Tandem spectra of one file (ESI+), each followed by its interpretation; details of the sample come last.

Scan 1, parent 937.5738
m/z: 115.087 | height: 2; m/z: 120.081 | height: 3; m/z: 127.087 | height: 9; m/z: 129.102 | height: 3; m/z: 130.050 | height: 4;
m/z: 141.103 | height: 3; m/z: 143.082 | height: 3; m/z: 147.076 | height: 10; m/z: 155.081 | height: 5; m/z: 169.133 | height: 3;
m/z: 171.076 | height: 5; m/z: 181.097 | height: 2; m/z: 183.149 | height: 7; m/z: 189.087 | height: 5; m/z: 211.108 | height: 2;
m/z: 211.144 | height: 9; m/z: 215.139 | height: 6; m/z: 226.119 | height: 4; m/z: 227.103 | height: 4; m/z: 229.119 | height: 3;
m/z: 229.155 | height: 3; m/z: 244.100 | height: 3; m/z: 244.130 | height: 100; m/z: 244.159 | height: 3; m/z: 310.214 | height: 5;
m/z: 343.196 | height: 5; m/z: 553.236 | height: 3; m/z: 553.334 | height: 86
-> Low-mass fragments fit 171.076 C7H11N2O3+, 147.076 C5H11N2O3+, 127.087 C6H11N2O+. No formula scored well. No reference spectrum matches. Retention time: 198 s.

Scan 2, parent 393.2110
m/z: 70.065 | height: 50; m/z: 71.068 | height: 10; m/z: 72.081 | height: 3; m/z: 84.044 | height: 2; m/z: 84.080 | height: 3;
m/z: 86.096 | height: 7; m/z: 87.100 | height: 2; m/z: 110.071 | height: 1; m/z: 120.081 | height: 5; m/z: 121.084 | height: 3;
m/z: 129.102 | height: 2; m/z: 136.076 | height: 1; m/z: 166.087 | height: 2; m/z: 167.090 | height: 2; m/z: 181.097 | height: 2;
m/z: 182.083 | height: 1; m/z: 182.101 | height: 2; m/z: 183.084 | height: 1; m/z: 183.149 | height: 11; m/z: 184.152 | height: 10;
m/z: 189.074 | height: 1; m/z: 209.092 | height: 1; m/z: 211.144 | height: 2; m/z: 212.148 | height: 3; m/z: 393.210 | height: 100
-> Low-mass fragments fit 120.081 C8H10N+, 86.096 C5H12N+, 84.080 C5H10N+, 72.081 C4H10N+, 70.065 C4H8N+. No formula scored well. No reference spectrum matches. Retention time: 199 s.

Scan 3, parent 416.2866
m/z: 70.065 | height: 73; m/z: 72.081 | height: 7; m/z: 84.044 | height: 4; m/z: 84.081 | height: 4; m/z: 86.096 | height: 20;
m/z: 87.044 | height: 4 | annotation: C4H7O2+; m/z: 89.060 | height: 100 | annotation: C4H9O2+; m/z: 110.071 | height: 3; m/z: 115.087 | height: 77; m/z: 116.071 | height: 2;
m/z: 120.081 | height: 20; m/z: 127.087 | height: 63; m/z: 129.102 | height: 5; m/z: 133.086 | height: 56; m/z: 143.118 | height: 7;
m/z: 155.082 | height: 27; m/z: 177.113 | height: 12 | annotation: C8H17O4+; m/z: 217.134 | height: 3; m/z: 228.134 | height: 2; m/z: 229.119 | height: 3;
m/z: 229.156 | height: 2; m/z: 230.159 | height: 3; m/z: 262.157 | height: 2; m/z: 274.157 | height: 3; m/z: 284.140 | height: 4;
m/z: 302.151 | height: 5; m/z: 327.203 | height: 2; m/z: 371.230 | height: 7
-> Tentative composition C18H42NO9+. Class: Organooxygen compounds. A better scan would help confirm this. Estimated probability 0.82. Retention time: 199 s.

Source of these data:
Source: Escherichia coli
Mass spectrometer: Orbitrap ID-X
Extract: XAD resin
Method: Orbitrap ID-X LC-MS/MS
Medium: M20
Project: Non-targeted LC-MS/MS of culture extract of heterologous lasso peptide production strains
